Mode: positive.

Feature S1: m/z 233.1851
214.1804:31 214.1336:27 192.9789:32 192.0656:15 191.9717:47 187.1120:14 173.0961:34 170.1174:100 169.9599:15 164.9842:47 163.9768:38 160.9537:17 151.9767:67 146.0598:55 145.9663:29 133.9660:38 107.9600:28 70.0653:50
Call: Ion formula probably C11H25N2O3+. Another ion of the same compound would help confirm this. Much of the strong signal is not assigned to this ion. It comes off at 199 s.

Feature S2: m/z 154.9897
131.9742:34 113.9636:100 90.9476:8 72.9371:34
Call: Reads as inorganic or metal-containing ion. (p = 0.80). It comes off at 199 s.

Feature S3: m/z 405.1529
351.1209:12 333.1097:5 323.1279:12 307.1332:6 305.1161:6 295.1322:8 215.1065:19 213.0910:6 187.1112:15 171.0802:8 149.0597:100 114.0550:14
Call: Likely formula C21H24O8 ([M+H]+, ion C21H25O8+). (p = 0.78). It comes off at 200 s.
Fragment ions: m/z 149.0597 C9H9O2+ | m/z 171.0802 C12H11O+ | m/z 187.1112 C13H15O+ | m/z 213.0910 C14H13O2+ | m/z 215.1065 C14H15O2+ | m/z 295.1322 C19H19O3+ | m/z 305.1161 C20H17O3+ | m/z 307.1332 C20H19O3+ (CH6O5 lost) | m/z 323.1279 C20H19O4+ (CH6O4 lost)

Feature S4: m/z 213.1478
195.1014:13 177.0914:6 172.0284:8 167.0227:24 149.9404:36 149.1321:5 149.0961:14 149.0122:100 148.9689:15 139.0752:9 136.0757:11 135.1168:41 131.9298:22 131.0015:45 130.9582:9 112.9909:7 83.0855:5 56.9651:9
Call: The ion is C12H21O3+. A better scan would help confirm this. Much of the strong signal is not assigned to this ion. It comes off at 201 s.

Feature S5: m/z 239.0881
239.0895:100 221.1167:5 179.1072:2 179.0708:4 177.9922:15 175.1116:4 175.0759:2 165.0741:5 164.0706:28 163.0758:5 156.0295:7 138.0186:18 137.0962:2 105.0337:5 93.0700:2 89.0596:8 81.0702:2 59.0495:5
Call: Ion formula probably C10H16NaO5+. The call may need more than this one scan. It comes off at 201 s.

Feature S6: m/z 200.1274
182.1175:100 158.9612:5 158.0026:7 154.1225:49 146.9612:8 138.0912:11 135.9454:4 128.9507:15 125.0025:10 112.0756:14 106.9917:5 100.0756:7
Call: Likely formula C10H17NO3 ([M+H]+, ion C10H18NO3+). A better scan would help confirm this. (p = 0.83). It comes off at 202 s.
Fragment ions: m/z 100.0756 C5H10NO+ | m/z 112.0756 C6H10NO+ (C4H8O2 lost) | m/z 138.0912 C8H12NO+ (C2H6O2 lost) | m/z 154.1225 C9H16NO+ (CH2O2 lost) | m/z 182.1175 C10H16NO2+ (H2O lost)
Ranked candidates for C10H17NO3 [M+H]+: 5-(2-oxopiperidin-1-yl)pentanoic acid, O=C(O)CCCCN1CCCCC1=O: 0.39 | other: 0.61

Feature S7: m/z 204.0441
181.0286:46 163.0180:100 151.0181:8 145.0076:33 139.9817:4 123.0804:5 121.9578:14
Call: Ion formula probably C14H6NO+. Possibly formed in the source. (p = 0.50). It comes off at 203 s.

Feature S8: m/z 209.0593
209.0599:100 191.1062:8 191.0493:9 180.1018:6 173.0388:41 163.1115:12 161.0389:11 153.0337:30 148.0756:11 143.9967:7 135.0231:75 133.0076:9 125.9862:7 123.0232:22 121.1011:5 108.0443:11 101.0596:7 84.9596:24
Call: Likely calcium adduct ion: CaC8H13N2O2+. (p = 0.60). It comes off at 203 s.

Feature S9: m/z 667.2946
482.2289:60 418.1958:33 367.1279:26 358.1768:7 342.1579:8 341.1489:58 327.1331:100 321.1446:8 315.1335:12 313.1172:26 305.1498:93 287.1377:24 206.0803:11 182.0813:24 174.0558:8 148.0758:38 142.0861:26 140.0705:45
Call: Likely formula C34H42N4O10 ([M+H]+, ion C34H43N4O10+). (p = 0.75). It comes off at 204 s.
Fragment ions: m/z 140.0705 C7H10NO2+ | m/z 142.0861 C7H12NO2+ | m/z 148.0758 C9H10NO+ | m/z 174.0558 C10H8NO2+ | m/z 182.0813 C9H12NO3+ | m/z 206.0803 C11H12NO3+ | m/z 287.1377 C16H19N2O3+ | m/z 305.1498 C16H21N2O4+ | m/z 313.1172 C17H17N2O4+ | m/z 315.1335 C17H19N2O4+ | m/z 321.1446 C16H21N2O5+ | m/z 327.1331 C18H19N2O4+ | m/z 341.1489 C19H21N2O4+ | m/z 358.1768 C19H24N3O4+ | m/z 367.1279 C20H19N2O5+ | m/z 418.1958 C21H28N3O6+ | m/z 482.2289 C26H32N3O6+

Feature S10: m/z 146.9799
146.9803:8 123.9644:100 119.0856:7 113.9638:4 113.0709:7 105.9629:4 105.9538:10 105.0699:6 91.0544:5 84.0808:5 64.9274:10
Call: Reads as inorganic or metal-containing ion. A better scan would help confirm this. (p = 0.78). It comes off at 206 s.

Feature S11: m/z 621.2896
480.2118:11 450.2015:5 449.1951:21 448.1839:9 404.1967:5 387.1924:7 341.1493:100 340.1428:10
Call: Likely formula C33H40N4O8 ([M+H]+, ion C33H41N4O8+). (p = 0.75). It comes off at 206 s.
Fragment ions: m/z 340.1428 C19H20N2O4+• | m/z 341.1493 C19H21N2O4+ | m/z 387.1924 C21H27N2O5+ | m/z 404.1967 C24H26N3O3+ | m/z 449.1951 C27H29O6+ | m/z 450.2015 C25H28N3O5+ | m/z 480.2118 C26H30N3O6+

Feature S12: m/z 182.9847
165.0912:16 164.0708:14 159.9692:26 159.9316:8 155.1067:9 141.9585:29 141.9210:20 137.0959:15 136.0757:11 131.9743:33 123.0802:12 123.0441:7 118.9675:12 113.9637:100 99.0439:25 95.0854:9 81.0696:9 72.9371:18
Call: Likely iron adduct ion: FeC5H7N2O2+. A better scan would help confirm this. (p = 0.92). It comes off at 207 s.

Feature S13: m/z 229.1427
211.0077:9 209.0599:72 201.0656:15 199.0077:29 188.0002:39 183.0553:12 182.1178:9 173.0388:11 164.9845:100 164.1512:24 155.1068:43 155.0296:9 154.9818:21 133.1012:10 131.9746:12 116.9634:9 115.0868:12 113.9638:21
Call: The ion is C12H21O4+. Another ion of the same compound would help confirm this. Much of the strong signal is not assigned to this ion. It comes off at 208 s.

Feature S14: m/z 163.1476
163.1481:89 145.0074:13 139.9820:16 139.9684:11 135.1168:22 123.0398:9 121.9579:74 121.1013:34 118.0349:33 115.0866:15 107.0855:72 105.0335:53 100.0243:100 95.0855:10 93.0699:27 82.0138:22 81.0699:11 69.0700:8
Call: The ion is C12H19+. A better scan would help confirm this. It comes off at 209 s.

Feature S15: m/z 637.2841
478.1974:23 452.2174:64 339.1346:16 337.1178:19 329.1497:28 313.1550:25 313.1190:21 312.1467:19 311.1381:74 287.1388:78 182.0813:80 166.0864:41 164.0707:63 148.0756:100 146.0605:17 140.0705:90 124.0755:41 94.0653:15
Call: Ion formula probably C33H41N4O9+. (p = 0.63). It comes off at 210 s.
Fragment ions: m/z 94.0653 C6H8N+ | m/z 124.0755 C7H10NO+ | m/z 140.0705 C7H10NO2+ | m/z 146.0605 C9H8NO+ | m/z 148.0756 C9H10NO+ | m/z 164.0707 C9H10NO2+ | m/z 166.0864 C9H12NO2+ | m/z 182.0813 C9H12NO3+ | m/z 287.1388 C16H19N2O3+ | m/z 311.1381 C18H19N2O3+ | m/z 312.1467 C18H20N2O3+• | m/z 313.1190 C17H17N2O4+ | m/z 313.1550 C18H21N2O3+ | m/z 329.1497 C18H21N2O4+ | m/z 337.1178 C19H17N2O4+ | m/z 339.1346 C19H19N2O4+ | m/z 452.2174 C25H30N3O5+ | m/z 478.1974 C26H28N3O6+

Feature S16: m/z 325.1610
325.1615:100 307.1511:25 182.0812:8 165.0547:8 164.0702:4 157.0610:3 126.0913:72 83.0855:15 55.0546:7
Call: Ion formula probably C15H26NaO6+. It comes off at 211 s.

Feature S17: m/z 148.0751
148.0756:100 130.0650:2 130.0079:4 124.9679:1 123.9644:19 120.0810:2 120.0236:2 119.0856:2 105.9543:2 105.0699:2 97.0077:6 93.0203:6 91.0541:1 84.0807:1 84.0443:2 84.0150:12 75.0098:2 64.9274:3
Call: Likely formula C9H9NO ([M+H]+, ion C9H10NO+). It comes off at 211 s.

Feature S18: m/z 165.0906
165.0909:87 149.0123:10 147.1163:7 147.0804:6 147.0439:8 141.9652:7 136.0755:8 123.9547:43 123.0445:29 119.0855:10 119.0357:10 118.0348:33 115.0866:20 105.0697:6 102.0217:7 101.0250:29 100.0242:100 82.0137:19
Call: Ion formula probably C10H13O2+. Possibly formed in the source. Much of the strong signal is not assigned to this ion. It comes off at 212 s.

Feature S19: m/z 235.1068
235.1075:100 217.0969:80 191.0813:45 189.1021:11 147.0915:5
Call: Tentatively 4-(2-hydroxyethyl)-6,7-dimethyl-1H-quinoxaline-2,3-dione, Cc1cc2[nH]c(=O)c(=O)n(CCO)c2cc1C (C12H14N2O3, [M+H]+). (p = 0.56). It comes off at 213 s.
Fragment ions: m/z 147.0915 C9H11N2+ (C3H4O3 lost) | m/z 189.1021 C11H13N2O+ (CH2O2 lost) | m/z 191.0813 C10H11N2O2+ (C2H4O lost) | m/z 217.0969 C12H13N2O2+ (H2O lost) | m/z 235.1075 precursor
Ranked candidates for C12H14N2O3 [M+H]+: 4-(2-hydroxyethyl)-6,7-dimethyl-1H-quinoxaline-2,3-dione, Cc1cc2[nH]c(=O)c(=O)n(CCO)c2cc1C: 0.56 | other: 0.44

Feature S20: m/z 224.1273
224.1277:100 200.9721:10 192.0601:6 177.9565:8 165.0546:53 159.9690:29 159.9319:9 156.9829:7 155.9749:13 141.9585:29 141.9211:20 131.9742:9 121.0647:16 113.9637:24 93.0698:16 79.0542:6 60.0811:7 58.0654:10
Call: The ion is C12H18NO3+. A better scan would help confirm this. It comes off at 213 s.

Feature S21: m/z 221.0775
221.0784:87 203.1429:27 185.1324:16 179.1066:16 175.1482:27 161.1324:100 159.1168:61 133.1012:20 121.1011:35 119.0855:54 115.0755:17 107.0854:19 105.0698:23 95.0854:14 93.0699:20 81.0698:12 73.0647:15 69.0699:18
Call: Likely formula C10H14O4 ([M+Na]+, ion C10H14NaO4+). It comes off at 215 s.

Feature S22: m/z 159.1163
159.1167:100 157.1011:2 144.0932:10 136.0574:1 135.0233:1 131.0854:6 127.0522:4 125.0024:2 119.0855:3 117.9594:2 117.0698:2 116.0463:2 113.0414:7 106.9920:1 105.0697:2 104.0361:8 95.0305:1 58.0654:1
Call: The ion is C12H15+. Possibly formed in the source. It comes off at 216 s.

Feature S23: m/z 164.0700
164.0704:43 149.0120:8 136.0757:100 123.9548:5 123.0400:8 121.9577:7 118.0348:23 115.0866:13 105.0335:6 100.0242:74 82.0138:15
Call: The ion is C9H10NO2+. Another ion of the same compound would help confirm this. It comes off at 217 s.

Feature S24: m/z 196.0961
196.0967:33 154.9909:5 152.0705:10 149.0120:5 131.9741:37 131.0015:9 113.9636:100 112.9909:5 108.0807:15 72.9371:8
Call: Ion formula probably C10H14NO3+. Another ion of the same compound would help confirm this. Much of the strong signal is not assigned to this ion. It comes off at 217 s.

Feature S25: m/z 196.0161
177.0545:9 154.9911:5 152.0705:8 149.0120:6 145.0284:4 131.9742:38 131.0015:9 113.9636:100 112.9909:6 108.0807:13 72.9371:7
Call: Likely iron adduct ion: FeC6H10N3O+. (p = 0.60). It comes off at 220 s.

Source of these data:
Species: Equus quagga boehmi
Mass spectrometer: Q Exactive
Extract: 50% methanol
Method: LC-MS/MS, Q Exactive, DDA
Material: feces
Title: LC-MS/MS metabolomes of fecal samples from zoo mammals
